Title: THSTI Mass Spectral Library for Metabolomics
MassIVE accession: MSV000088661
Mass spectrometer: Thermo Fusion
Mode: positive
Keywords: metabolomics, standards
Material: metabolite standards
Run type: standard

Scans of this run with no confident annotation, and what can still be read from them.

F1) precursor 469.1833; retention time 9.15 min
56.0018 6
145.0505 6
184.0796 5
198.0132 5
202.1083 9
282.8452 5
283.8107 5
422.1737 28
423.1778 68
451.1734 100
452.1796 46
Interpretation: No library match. Formula candidates: C22H33N2O5S2+ (score 0.22, explains 69%). Neutral losses: H2O to 451.1734, CH2O2 to 423.1778.

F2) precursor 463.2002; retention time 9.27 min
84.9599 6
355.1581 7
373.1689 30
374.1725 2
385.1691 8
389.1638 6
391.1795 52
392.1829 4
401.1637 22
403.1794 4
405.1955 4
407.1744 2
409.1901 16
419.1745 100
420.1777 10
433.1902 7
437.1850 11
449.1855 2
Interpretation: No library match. Formula candidates: C21H35O9S+ (score 0.39, explains 89%).

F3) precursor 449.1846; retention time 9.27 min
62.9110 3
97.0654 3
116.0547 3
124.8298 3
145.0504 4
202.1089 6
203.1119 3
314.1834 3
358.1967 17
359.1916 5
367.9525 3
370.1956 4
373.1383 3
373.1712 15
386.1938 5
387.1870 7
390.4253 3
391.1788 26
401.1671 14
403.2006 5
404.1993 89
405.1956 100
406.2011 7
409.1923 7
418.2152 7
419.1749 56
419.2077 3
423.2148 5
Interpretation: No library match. No confident formula. Neutral losses: CH2O to 419.1749, CO2 to 405.1956.

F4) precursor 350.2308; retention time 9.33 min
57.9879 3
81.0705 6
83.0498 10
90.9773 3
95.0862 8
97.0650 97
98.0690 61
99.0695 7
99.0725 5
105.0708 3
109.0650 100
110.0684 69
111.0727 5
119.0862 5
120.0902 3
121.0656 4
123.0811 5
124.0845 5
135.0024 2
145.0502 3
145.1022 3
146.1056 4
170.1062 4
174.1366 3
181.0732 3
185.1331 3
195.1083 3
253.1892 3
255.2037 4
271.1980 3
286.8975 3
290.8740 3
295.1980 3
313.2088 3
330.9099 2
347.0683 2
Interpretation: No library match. No confident formula. By mass alone: 123.0811 C8H11O+, 109.0650 C7H9O+, 97.0650 C6H9O+, 95.0862 C7H11+, 81.0705 C6H9+.

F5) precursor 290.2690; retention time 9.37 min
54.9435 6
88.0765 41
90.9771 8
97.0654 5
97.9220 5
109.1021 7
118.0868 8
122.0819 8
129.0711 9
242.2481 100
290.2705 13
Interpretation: Tentative composition C16H36NO3+.
Peaks: 88.0765 C4H10NO+ | 97.0654 C6H9O+ (C10H27NO2 lost) | 109.1021 C8H13+ (C8H23NO3 lost) | 118.0868 C5H12NO2+ (C11H24O lost) | 122.0819 C4H12NO3+ (C12H24 lost) | 242.2481 C15H32NO+ (CH4O2 lost) | 290.2705 precursor
Possible structures for C16H36NO3 [M]+ (probability): 0.43 dodecyl-hydroxy-bis(2-hydroxyethyl)azanium, CCCCCCCCCCCC[N+](O)(CCO)CCO | 0.57 not listed

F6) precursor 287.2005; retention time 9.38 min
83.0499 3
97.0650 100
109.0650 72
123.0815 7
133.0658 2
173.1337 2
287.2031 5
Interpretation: Tentatively 4-Androstene-3,17-dione, CC12CCC3C(CCC4=CC(=O)CCC43C)C1CCC2=O or a related isomer (C19H26O2, [M+H]+). Likely class: Steroids and steroid derivatives.
Peaks: 97.0650 C6H9O+ (C13H18O lost) | 109.0650 C7H9O+ (C12H18O lost) | 123.0815 C8H11O+ (C11H16O lost) | 287.2031 precursor
Possible structures for C19H26O2 [M+H]+ (probability): 0.31 4-Androstene-3,17-dione, CC12CCC3C(CCC4=CC(=O)CCC43C)C1CCC2=O | 0.04 CC1C(=O)CCC2C1CC1C2CCC2=CC(=O)CCC21C | 0.65 not listed

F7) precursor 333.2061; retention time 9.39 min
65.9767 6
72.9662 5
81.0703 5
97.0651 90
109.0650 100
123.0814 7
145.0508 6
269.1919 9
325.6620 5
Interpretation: Tentatively CC12CCC(=O)C=C1CCC1C2CCC2(C)C1CCC2(O)C(=O)O (C20H28O4, [M+H]+). Likely class: Steroids and steroid derivatives.
Peaks: 81.0703 C6H9+ | 97.0651 C6H9O+ | 109.0650 C7H9O+ | 123.0814 C8H11O+
Possible structures for C20H28O4 [M+H]+ (probability): 0.63 CC12CCC(=O)C=C1CCC1C2CCC2(C)C1CCC2(O)C(=O)O | 0.05 CC12CCC(=O)C=C1CCC1C2CCC2(C)C(OC(=O)O)CCC12 | 0.32 not listed

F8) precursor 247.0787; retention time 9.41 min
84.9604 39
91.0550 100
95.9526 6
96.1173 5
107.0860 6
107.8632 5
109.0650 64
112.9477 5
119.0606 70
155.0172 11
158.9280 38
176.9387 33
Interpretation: Tentatively 1-methyl-4-(4-methylphenyl)sulfonylbenzene, Cc1ccc(S(=O)(=O)c2ccc(C)cc2)cc1 (C14H14O2S, [M+H]+). Much of the strong signal is not assigned to this ion.

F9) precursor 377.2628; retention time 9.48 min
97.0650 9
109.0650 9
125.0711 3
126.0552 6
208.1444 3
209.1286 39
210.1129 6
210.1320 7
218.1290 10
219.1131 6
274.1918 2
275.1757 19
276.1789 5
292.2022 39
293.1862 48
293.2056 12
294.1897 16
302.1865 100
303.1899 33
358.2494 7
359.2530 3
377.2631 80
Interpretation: Tentatively CC(C)(C)C(=O)Nc1cc(NC(=O)C(C)(C)C)cc(NC(=O)C(C)(C)C)c1 (C21H33N3O3, [M+H]+). Likely class: Benzene and substituted derivatives. The selected precursor is its M+1 isotope peak.

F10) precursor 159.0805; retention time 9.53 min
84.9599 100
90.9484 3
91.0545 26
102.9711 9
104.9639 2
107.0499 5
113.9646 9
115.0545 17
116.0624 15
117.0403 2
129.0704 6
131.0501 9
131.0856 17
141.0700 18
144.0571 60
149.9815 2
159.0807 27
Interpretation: Likely formula C11H10O ([M+H]+, ion C11H11O+).
Peaks: 91.0545 C7H7+ (C4H4O lost) | 107.0499 C7H7O+ (C4H4 lost) | 115.0545 C9H7+ (C2H4O lost) | 116.0624 C9H8+• | 129.0704 C10H9+ (CH2O lost) | 131.0501 C9H7O+ (C2H4 lost) | 131.0856 C10H11+ (CO lost) | 141.0700 C11H9+ (H2O lost) | 144.0571 C10H8O+• | 159.0807 precursor

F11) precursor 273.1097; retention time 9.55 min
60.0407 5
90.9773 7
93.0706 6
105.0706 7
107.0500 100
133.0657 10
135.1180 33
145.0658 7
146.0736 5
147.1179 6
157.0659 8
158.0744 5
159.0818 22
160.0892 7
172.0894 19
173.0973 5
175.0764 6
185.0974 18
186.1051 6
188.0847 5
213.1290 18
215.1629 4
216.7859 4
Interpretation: Likely formula C14H18O4 ([M+Na]+, ion C14H18NaO4+). This ion alone may not settle the call.
Peaks: 93.0706 C7H9+ (C7H9NaO4 lost) | 105.0706 C8H9+ (C6H9NaO4 lost) | 107.0500 C7H7O+ (C7H11NaO3 lost) | 133.0657 C9H9O+ (C5H9NaO3 lost) | 135.1180 C10H15+ (C4H3NaO4 lost) | 145.0658 C10H9O+ (C4H9NaO3 lost) | 147.1179 C11H15+ (C3H3NaO4 lost) | 157.0659 C11H9O+ (C3H9NaO3 lost) | 172.0894 C12H12O+• | 173.0973 C12H13O+ (C2H5NaO3 lost) | 175.0764 C11H11O2+ (C3H7NaO2 lost) | 185.0974 C13H13O+ (CH5NaO3 lost)

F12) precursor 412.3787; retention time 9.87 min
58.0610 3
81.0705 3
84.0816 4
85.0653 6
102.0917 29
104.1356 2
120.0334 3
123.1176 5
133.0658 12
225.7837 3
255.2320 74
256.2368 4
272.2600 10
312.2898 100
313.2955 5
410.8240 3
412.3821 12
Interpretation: Likely formula C25H49NO3 ([M+H]+, ion C25H50NO3+). Likely class: Fatty Acyls.
Peaks: 84.0816 C5H10N+ | 85.0653 C5H9O+ | 102.0917 C5H12NO+ | 123.1176 C9H15+ | 133.0658 C9H9O+ | 255.2320 C16H31O2+ (C9H19NO lost) | 312.2898 C19H38NO2+ (C6H12O lost) | 412.3821 precursor
Possible structures for C25H49NO3 [M+H]+ (probability): 0.18 CCCCCCCCCCCCCC(=O)OCCN1C(C)(C)CC(O)CC1(C)C (in silico) | 0.82 not listed

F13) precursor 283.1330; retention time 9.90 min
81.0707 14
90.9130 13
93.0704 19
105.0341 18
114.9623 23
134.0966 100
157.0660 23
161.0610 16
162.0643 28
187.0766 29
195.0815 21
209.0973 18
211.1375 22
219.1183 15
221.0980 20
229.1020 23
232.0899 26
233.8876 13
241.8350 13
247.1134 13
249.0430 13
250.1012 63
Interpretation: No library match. No confident formula. Neutral losses: 2 H2O to 247.1134, 3 H2O to 229.1020, CH2O2 + H2O to 219.1183. By mass alone: 134.0966 C9H12N+, 93.0704 C7H9+.

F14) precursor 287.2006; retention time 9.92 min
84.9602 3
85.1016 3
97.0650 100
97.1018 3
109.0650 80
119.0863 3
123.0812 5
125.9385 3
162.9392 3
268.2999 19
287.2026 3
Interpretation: Tentatively 4-Androstene-3,17-dione, CC12CCC3C(CCC4=CC(=O)CCC43C)C1CCC2=O or a related isomer (C19H26O2, [M+H]+). Likely class: Steroids and steroid derivatives.
Peaks: 97.0650 C6H9O+ (C13H18O lost) | 109.0650 C7H9O+ (C12H18O lost) | 123.0812 C8H11O+ (C11H16O lost) | 287.2026 precursor
Possible structures for C19H26O2 [M+H]+ (probability): 0.30 4-Androstene-3,17-dione, CC12CCC3C(CCC4=CC(=O)CCC43C)C1CCC2=O | 0.04 CC1C(=O)CCC2C1CC1C2CCC2=CC(=O)CCC21C | 0.66 not listed

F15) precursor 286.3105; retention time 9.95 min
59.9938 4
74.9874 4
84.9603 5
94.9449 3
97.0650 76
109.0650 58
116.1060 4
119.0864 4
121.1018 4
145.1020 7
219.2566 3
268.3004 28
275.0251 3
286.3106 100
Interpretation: Likely formula C18H39NO ([M+H]+, ion C18H40NO+).
